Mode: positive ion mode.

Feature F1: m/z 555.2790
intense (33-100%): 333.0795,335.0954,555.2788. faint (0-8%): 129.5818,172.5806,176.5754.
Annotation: Ion formula probably C26H44NaO11+. Likely class: Prenol lipids. Confidence 0.78. Eluted at 3.2 min.
Peaks:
  m/z 555.2788 precursor
  m/z 335.0954 C11H20NaO10+
  m/z 333.0795 C11H18NaO10+

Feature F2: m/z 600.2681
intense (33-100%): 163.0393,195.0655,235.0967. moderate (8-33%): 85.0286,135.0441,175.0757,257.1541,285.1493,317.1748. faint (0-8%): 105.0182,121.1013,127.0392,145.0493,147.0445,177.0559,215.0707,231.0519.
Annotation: Fragments with one fitting formula: 127.0392 C6H7O3+, 85.0286 C4H5O2+. Candidate ion formulas, none certain: C28H42NO13+ (96% of fragment height). Eluted at 3.4 min.

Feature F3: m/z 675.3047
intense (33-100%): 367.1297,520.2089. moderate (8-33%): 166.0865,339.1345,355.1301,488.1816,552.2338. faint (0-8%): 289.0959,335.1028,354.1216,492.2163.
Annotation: Likely formula C36H42N4O9 ([M+H]+, ion C36H43N4O9+). Confidence 0.86. Eluted at 3.6 min.
Peaks:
  m/z 552.2338 C29H34N3O8+
  m/z 520.2089 C28H30N3O7+
  m/z 488.1816 C27H26N3O6+
  m/z 367.1297 C20H19N2O5+
  m/z 355.1301 C19H19N2O5+
  m/z 339.1345 C19H19N2O4+
  m/z 166.0865 C9H12NO2+

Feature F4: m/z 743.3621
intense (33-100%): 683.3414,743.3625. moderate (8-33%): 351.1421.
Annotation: Likely Cucurbitacin B 2-O-beta-D-glucoside, CC(=O)OC(C)(C)C=CC(=O)C(C)(O)C1C(O)CC2(C)C3CC=C4C(CC(OC5OC(CO)C(O)C(O)C5O)C(=O)C4(C)C)C3(C)C(=O)CC12C or a close isomer (C38H56O13, [M+Na]+). Confidence 0.87. Eluted at 3.7 min.
Candidates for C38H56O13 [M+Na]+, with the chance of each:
  Cucurbitacin B 2-O-beta-D-glucoside, CC(=O)OC(C)(C)C=CC(=O)C(C)(O)C1C(O)CC2(C)C3CC=C4C(CC(OC5OC(CO)C(O)C(O)C5O)C(=O)C4(C)C)C3(C)C(=O)CC12C 49%
  CC(=O)OC(C)(C)C=CC(=O)C(C)(O)C1C(OC2OC(CO)C(O)C(O)C2O)CC2(C)C3CC=C4C(CC(O)C(=O)C4(C)C)C3(C)C(=O)CC12C 5%
  CC(=O)OC(C)(C)C=CC(=O)C(C)(O)C1C(O)CC2(C)C3CC=C4C(CC5OC6OC(CO)C(O)C(O)C6OC5(O)C4(C)C)C3(C)C(=O)CC12C 5%
  something else 41%
Peaks:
  m/z 743.3625 precursor
  m/z 683.3414 C36H52NaO11+ (C2H4O2 lost)
  m/z 351.1421 C16H24NaO7+

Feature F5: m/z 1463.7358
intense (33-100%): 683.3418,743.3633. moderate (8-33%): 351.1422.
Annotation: Ion formula probably C76H112NaO26+. Some main peaks are unassigned, so the spectrum may be mixed. Eluted at 3.7 min.

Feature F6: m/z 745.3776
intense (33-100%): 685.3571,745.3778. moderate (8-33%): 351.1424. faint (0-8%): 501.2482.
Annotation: [M+Na]+ of C38H58O13; a weak lead is Arvenin II, CC(=O)OC(C)(C)CCC(=O)C(C)(O)C1C(O)CC2(C)C3CC=C4C(CC(OC5OC(CO)C(O)C(O)C5O)C(=O)C4(C)C)C3(C)C(=O)CC12C or something close to it. Confidence 0.70. Eluted at 3.8 min.
Candidates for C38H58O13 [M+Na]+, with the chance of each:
  Arvenin II, CC(=O)OC(C)(C)CCC(=O)C(C)(O)C1C(O)CC2(C)C3CC=C4C(CC(OC5OC(CO)C(O)C(O)C5O)C(=O)C4(C)C)C3(C)C(=O)CC12C 70%
  something else 30%
Peaks:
  m/z 745.3778 precursor
  m/z 685.3571 C36H54NaO11+ (C2H4O2 lost)
  m/z 351.1424 C16H24NaO7+

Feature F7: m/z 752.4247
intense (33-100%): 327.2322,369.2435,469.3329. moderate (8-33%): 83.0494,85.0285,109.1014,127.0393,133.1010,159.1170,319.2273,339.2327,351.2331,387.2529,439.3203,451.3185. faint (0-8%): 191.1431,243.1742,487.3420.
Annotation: Fragments with one fitting formula: 159.1170 C12H15+, 133.1010 C10H13+, 127.0393 C6H7O3+, 109.1014 C8H13+, 85.0285 C4H5O2+, 83.0494 C5H7O+. Candidate ion formulas, none certain: C39H62NO13+ (94% of fragment height). Eluted at 4.0 min.

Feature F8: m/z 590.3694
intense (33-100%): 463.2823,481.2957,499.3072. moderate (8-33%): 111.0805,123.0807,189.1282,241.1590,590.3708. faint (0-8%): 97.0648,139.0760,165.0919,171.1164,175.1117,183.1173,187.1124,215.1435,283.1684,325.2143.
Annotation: [M+NH4]+ of C33H48O8; best candidate, uncertain: CCC(=O)OC(C)(C)C=CC(=O)C(C)(O)C1C(O)CC2(C)C3CC=C4C(CC(O)C(=O)C4(C)C)C3(C)C(=O)CC12C. Confidence 0.59. Eluted at 4.4 min.
Candidates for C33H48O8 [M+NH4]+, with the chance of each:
  CCC(=O)OC(C)(C)C=CC(=O)C(C)(O)C1C(O)CC2(C)C3CC=C4C(CC(O)C(=O)C4(C)C)C3(C)C(=O)CC12C 59%
  something else 41%
Peaks:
  m/z 590.3708 precursor
  m/z 499.3072 C30H43O6+ (C3H9NO2 lost)
  m/z 481.2957 C30H41O5+
  m/z 283.1684 C19H23O2+
  m/z 241.1590 C17H21O+
  m/z 215.1435 C15H19O+
  m/z 189.1282 C13H17O+
  m/z 187.1124 C13H15O+
  m/z 183.1173 C14H15+
  m/z 175.1117 C12H15O+
  m/z 171.1164 C13H15+
  m/z 165.0919 C10H13O2+
  m/z 139.0760 C8H11O2+
  m/z 123.0807 C8H11O+
  m/z 111.0805 C7H11O+
  m/z 97.0648 C6H9O+

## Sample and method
Species: Cucumis melo
Instrument: Q Exactive
Material: stem 5
Treatment: Pseudomonas 1606
Title: bacterized plants
